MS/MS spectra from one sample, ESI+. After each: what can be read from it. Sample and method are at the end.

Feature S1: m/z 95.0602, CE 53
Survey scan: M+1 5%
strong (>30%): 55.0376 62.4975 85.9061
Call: The ion is C5H7N2+. This scan alone may not settle the call. Much of the strong signal is not assigned to this ion. Observed at 0.6 min.

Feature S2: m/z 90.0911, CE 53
strong (>30%): 72.0811 [C4H10N+ loss of H2O] 90.0915 [C4H12NO+ precursor]
medium (5-30%): 53.4119 56.5312 60.2246 83.4959 86.0993
Call: [M+H]+ of C4H11NO, probably Dimethylethanolamine, CN(C)CCO. Likely class: Organonitrogen compounds. This scan alone may not settle the call. The spectrum may be mixed. Observed at 0.7 min.
Chance of each structure for C4H11NO [M+H]+: Dimethylethanolamine, CN(C)CCO (0.72); other (0.28)

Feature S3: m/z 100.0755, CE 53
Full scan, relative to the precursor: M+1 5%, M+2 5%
strong (>30%): 60.0448 [C2H6NO+ loss of C3H4]
medium (5-30%): 58.0291 [C2H4NO+ loss of C3H6] 64.4647 79.5596 87.6093
Call: The ion is C5H10NO+. Observed at 0.6 min.

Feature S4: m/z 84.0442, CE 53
strong (>30%): 56.0499 [C3H6N+ loss of CO] 84.0447 [C4H6NO+ precursor]
medium (5-30%): 66.8957 74.0966
Call: Likely formula C4H5NO ([M+H]+, ion C4H6NO+). The spectrum may be mixed. Observed at 0.6 min.

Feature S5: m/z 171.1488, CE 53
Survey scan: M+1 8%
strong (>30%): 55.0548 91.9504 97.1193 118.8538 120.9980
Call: The ion is C9H19N2O+. This scan alone may not settle the call. Much of the strong signal is not assigned to this ion. Observed at 0.7 min.

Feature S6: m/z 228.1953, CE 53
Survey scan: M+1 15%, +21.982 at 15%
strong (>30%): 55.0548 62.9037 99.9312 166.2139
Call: Tentative composition C13H26NO2+. Much of the strong signal is not assigned to this ion. Observed at 0.7 min.

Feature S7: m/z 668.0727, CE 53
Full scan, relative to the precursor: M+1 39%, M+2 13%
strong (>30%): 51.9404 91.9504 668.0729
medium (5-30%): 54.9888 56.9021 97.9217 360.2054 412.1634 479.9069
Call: Likely inorganic or metal-containing ion. Observed at 0.7 min.

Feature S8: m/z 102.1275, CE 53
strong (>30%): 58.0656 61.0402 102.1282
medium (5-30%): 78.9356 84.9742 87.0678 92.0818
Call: Likely formula C6H15N ([M+H]+, ion C6H16N+). Much of the strong signal is not assigned to this ion. The spectrum may be mixed. Observed at 0.7 min.

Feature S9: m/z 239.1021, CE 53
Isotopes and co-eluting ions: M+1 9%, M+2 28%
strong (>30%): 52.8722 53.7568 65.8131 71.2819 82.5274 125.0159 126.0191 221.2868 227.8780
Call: Tentative composition C11H15N2O4+. This scan alone may not settle the call. Much of the strong signal is not assigned to this ion. Observed at 0.7 min.

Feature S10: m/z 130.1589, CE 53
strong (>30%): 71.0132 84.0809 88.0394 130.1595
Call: Tentative composition C8H20N+. Much of the strong signal is not assigned to this ion. The spectrum may be mixed. Observed at 0.6 min.

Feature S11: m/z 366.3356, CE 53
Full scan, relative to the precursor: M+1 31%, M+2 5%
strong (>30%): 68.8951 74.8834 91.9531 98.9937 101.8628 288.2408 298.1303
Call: Tentative composition C23H44NO2+. This scan alone may not settle the call. Much of the strong signal is not assigned to this ion. Observed at 0.7 min.

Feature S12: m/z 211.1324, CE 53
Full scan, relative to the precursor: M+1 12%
strong (>30%): 211.1334 [C12H19O3+ precursor]
medium (5-30%): 67.0543 [C5H7+] 74.0549 93.0578 97.0287 [C5H5O2+]
Call: Tentative composition C12H19O3+. Observed at 0.7 min.

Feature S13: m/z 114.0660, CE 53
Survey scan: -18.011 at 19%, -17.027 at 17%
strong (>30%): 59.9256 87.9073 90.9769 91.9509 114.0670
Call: Tentative composition C4H8N3O+. Observed at 0.7 min.

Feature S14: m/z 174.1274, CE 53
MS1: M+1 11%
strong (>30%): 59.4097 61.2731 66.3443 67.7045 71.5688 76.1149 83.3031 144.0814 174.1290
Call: The ion is C12H16N+. This scan alone may not settle the call. Much of the strong signal is not assigned to this ion. Observed at 0.7 min.

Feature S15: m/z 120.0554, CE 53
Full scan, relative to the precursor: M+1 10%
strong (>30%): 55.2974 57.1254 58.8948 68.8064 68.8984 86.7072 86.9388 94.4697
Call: Tentative composition C6H6N3+. Much of the strong signal is not assigned to this ion. Observed at 0.7 min.

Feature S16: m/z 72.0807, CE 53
strong (>30%): 55.0548 [C4H7+ loss of NH3] 57.0578 72.0811 [C4H10N+ precursor]
medium (5-30%): 56.0501 [C3H6N+ loss of CH4] 65.4197
Call: Likely formula C4H9N ([M+H]+, ion C4H10N+). Observed at 0.6 min.
Chance of each structure: Pyrrolidine, C1CCNC1 as [M+H]+ (0.24); 1-amino-2-methylpropan-2-ol, CC(C)(O)CN as [M+H-H2O]+ (0.05); other (0.71)

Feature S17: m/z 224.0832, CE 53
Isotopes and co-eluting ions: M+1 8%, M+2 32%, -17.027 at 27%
strong (>30%): 72.9377 113.9639 125.0155 [C7H6Cl+ loss of C5H9NO]
medium (5-30%): 70.9350 128.0630 [C10H8+•] 157.8681
Call: Tentative composition C12H15ClNO+. This scan alone may not settle the call. Observed at 0.6 min.

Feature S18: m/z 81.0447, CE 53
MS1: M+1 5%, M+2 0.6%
strong (>30%): 54.0343 [C3H4N+ loss of HCN] 81.0451 [C4H5N2+ precursor]
medium (5-30%): 53.9979
weak (<5%): 75.0952
Call: Likely formula C4H4N2 ([M+H]+, ion C4H5N2+). Observed at 0.7 min.
Chance of each structure for C4H4N2 [M+H]+: Pyrimidine, c1cncnc1 (0.37); Pyrazine, c1cnccn1 (0.15); Pyridazine, c1ccnnc1 (0.05); other (0.43)

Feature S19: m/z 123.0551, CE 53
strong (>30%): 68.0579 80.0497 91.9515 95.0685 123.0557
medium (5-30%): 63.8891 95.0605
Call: The ion is C6H7N2O+. The spectrum may be mixed. Observed at 0.7 min.

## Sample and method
Organism or sample type: Rattus norvegicus
Instrument: Thermo Q Exactive Orbitrap
This injection: health: chronic social isolation (depression model); material: serum; treatment: fluoxetine; dose: 15 mg/kg/day; time: 3 weeks treatment; chromatography: HILIC; SeQuant ZIC-HILIC (150 x 2.1mm,5um)
Study: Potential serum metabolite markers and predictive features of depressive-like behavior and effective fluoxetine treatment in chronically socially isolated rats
